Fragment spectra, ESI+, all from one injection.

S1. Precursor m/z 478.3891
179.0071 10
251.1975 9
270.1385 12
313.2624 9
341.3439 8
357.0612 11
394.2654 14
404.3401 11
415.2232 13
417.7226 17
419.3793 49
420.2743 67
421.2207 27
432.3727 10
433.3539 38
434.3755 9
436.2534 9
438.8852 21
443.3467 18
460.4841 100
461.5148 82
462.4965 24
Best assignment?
Ion formula probably C29H52NO4+. A better scan would help confirm this. Much of the strong signal is not assigned to this ion. Eluted at 5061 s.

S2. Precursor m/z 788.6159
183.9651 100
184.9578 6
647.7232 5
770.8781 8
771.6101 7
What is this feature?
Ion formula probably C44H87NO8P+. A better scan would help confirm this. Eluted at 4986 s.

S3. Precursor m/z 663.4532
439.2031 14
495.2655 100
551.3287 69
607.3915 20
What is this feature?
[M+H]+ of C42H63O4P, probably Tris(2,4-di-tert-butylphenyl)phosphate, CC(C)(C)c1ccc(OP(=O)(Oc2ccc(C(C)(C)C)cc2C(C)(C)C)Oc2ccc(C(C)(C)C)cc2C(C)(C)C)c(C(C)(C)C)c1. Class: Organic phosphoric acids and derivatives. Eluted at 5073 s.
Peaks:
- m/z 607.3915 C38H56O4P+ (loss of C4H8)
- m/z 551.3287 C34H48O4P+
- m/z 495.2655 C30H40O4P+
- m/z 439.2031 C26H32O4P+
Chance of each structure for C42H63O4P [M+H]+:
- Tris(2,4-di-tert-butylphenyl)phosphate, CC(C)(C)c1ccc(OP(=O)(Oc2ccc(C(C)(C)C)cc2C(C)(C)C)Oc2ccc(C(C)(C)C)cc2C(C)(C)C)c(C(C)(C)C)c1: 80%
- tris(3,5-ditert-butylphenyl) phosphate, CC(C)(C)c1cc(OP(=O)(Oc2cc(C(C)(C)C)cc(C(C)(C)C)c2)Oc2cc(C(C)(C)C)cc(C(C)(C)C)c2)cc(C(C)(C)C)c1: 4%
- none of these: 16%

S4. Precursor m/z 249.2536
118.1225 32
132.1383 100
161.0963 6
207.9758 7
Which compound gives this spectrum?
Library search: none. Formula: undetermined. Small ions: 132.1383 C7H18NO+, 118.1225 C6H16NO+. Eluted at 5035 s.

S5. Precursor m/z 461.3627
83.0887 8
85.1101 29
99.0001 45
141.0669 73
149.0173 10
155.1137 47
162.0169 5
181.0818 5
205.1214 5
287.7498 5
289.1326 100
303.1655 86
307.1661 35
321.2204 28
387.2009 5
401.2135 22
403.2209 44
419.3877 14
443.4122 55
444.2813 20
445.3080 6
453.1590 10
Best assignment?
The ion is C29H49O4+. A better scan would help confirm this. Much of the strong signal is not assigned to this ion. Eluted at 5030 s.

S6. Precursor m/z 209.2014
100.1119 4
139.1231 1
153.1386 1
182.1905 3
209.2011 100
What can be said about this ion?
C13H25N2+; most likely C13H24N2 as [M+H]+. No structure assigned. Eluted at 5044 s.
Peaks:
- m/z 209.2011 precursor
- m/z 182.1905 C12H24N+ (loss of HCN)
- m/z 153.1386 C9H17N2+ (loss of C4H8)
- m/z 139.1231 C8H15N2+ (loss of C5H10)
- m/z 100.1119 C6H14N+

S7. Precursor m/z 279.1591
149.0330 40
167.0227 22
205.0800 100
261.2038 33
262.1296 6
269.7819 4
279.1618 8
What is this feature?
The ion is C16H23O4+. A better scan would help confirm this. Much of the strong signal is not assigned to this ion. Eluted at 5029 s.

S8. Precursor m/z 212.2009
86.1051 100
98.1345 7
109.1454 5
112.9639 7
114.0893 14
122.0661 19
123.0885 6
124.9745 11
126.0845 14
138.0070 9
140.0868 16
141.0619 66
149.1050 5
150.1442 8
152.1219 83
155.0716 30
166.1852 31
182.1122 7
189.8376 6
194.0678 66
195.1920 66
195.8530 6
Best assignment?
Ion formula probably C13H26NO+. Much of the strong signal is not assigned to this ion. Eluted at 5084 s.

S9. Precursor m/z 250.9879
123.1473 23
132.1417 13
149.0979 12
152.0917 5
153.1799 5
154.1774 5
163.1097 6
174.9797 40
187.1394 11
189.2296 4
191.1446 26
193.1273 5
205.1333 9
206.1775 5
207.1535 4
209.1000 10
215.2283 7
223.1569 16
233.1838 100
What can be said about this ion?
Reads as inorganic or metal-containing ion. A better scan would help confirm this. Eluted at 5022 s.

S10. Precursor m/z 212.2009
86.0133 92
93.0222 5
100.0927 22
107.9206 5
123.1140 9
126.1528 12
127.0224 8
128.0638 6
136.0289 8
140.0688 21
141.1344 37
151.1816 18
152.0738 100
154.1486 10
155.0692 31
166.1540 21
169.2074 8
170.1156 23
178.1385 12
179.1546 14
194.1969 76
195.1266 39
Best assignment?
Ion formula probably C13H26NO+. Much of the strong signal is not assigned to this ion. Eluted at 5021 s.

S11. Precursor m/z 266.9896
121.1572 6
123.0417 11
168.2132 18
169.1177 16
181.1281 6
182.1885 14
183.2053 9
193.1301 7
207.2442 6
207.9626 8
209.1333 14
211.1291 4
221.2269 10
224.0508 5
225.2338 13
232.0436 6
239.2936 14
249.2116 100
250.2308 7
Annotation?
Reads as inorganic or metal-containing ion. A better scan would help confirm this. Eluted at 5043 s.

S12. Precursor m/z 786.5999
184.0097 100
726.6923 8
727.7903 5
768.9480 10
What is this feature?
Ion formula probably C44H85NO8P+. Eluted at 5031 s.

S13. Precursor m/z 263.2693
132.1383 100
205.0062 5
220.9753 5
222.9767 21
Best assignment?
Ion formula probably C14H35N2O2+. Eluted at 5070 s.
Peaks:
- m/z 132.1383 C7H18NO+

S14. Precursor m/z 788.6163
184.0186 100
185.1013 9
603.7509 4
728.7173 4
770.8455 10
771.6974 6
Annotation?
Ion formula probably C44H87NO8P+. Much of the strong signal is not assigned to this ion. Eluted at 5049 s.

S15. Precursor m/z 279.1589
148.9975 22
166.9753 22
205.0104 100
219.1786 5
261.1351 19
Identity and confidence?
The ion is C16H23O4+. A better scan would help confirm this. Much of the strong signal is not assigned to this ion. Eluted at 5092 s.

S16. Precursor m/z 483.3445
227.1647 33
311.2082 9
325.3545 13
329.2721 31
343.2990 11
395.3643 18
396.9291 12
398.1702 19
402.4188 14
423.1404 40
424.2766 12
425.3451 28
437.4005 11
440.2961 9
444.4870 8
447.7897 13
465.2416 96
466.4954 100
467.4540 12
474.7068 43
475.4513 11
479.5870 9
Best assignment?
Ion formula probably C29H48NaO4+. This ion alone may not settle the call. Eluted at 5077 s.

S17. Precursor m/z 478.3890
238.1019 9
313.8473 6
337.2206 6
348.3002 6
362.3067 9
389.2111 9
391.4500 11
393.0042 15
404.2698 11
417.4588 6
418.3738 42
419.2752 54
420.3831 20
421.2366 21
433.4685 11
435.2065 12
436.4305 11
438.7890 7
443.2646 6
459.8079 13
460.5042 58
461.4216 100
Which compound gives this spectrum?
Ion formula probably C29H52NO4+. Much of the strong signal is not assigned to this ion. Eluted at 4998 s.

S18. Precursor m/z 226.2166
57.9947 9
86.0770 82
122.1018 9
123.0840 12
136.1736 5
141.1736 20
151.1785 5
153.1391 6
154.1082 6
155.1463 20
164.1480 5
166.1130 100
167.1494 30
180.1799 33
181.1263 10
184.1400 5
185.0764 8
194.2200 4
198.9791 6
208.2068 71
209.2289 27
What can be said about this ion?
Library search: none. Formula: undetermined. Mass differences fit H2O to 208.2068. Small ions: 153.1391 C9H17N2+. Eluted at 5070 s.

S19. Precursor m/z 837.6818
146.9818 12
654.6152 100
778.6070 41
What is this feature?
Probably SM 42:1;O2, C47H95N2O6P, as [M+Na]+. Eluted at 5037 s.
Peaks:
- m/z 778.6070 C44H86NNaO6P+ (loss of C3H9N)
- m/z 654.6152 C42H81NNaO2+
- m/z 146.9818 C2H5NaO4P+

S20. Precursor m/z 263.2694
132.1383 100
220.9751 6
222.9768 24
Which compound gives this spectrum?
Ion formula probably C14H35N2O2+. Eluted at 5008 s.
Peaks:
- m/z 132.1383 C7H18NO+

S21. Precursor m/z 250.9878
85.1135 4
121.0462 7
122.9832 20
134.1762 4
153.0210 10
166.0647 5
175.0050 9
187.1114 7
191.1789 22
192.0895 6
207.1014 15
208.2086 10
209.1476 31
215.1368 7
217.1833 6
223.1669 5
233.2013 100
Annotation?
Reads as inorganic or metal-containing ion. A better scan would help confirm this. Eluted at 5086 s.

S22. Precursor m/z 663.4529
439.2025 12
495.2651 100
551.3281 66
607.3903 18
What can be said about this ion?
[M+H]+ of C42H63O4P, probably Tris(2,4-di-tert-butylphenyl)phosphate, CC(C)(C)c1ccc(OP(=O)(Oc2ccc(C(C)(C)C)cc2C(C)(C)C)Oc2ccc(C(C)(C)C)cc2C(C)(C)C)c(C(C)(C)C)c1. Class: Organic phosphoric acids and derivatives. Eluted at 5010 s.
Peaks:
- m/z 607.3903 C38H56O4P+ (loss of C4H8)
- m/z 551.3281 C34H48O4P+
- m/z 495.2651 C30H40O4P+
- m/z 439.2025 C26H32O4P+
Chance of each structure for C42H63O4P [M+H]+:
- Tris(2,4-di-tert-butylphenyl)phosphate, CC(C)(C)c1ccc(OP(=O)(Oc2ccc(C(C)(C)C)cc2C(C)(C)C)Oc2ccc(C(C)(C)C)cc2C(C)(C)C)c(C(C)(C)C)c1: 80%
- tris(3,5-ditert-butylphenyl) phosphate, CC(C)(C)c1cc(OP(=O)(Oc2cc(C(C)(C)C)cc(C(C)(C)C)c2)Oc2cc(C(C)(C)C)cc(C(C)(C)C)c2)cc(C(C)(C)C)c1: 4%
- none of these: 16%

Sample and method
Organism or sample type: Homo sapiens
Acquired on: LTQ Orbitrap Velos
Sample metadata: time: 36 h; treatment: mock infection (no virus); material: primary lung fibroblasts; method: lipidomics LC-MS/MS, positive mode, HSS T3, LTQ Orbitrap Velos
Project: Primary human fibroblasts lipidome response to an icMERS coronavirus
